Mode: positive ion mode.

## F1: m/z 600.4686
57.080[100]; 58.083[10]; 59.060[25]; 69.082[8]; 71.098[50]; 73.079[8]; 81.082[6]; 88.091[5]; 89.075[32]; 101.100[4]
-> The ion is C30H66NO10+. A better scan would help confirm this. Much of the strong signal is not assigned to this ion. Retention 152 s.

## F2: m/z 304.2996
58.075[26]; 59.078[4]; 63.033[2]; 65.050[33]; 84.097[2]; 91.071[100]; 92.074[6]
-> The ion is C21H38N+. Much of the strong signal is not assigned to this ion. Retention 150 s.

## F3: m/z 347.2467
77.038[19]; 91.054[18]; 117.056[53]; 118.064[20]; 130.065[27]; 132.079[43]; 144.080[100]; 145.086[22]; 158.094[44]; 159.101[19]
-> Best ion formula, uncertain: C24H31N2+. (p = 0.57). Retention 148 s.
Peaks:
- 77.038 C6H5+
- 91.054 C7H7+
- 118.064 C8H8N+
- 130.065 C9H8N+
- 132.079 C9H10N+
- 144.080 C10H10N+
- 158.094 C11H12N+
Chance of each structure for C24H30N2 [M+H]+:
- 0.16 CC1=CC(C)(C)Nc2ccc(C3(C)CC(C)(C)Nc4ccccc43)cc21
- 0.84 other

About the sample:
Species: Antarctic bacteria
Acquired on: Agilent QTOF
Medium: ISP4
Dataset: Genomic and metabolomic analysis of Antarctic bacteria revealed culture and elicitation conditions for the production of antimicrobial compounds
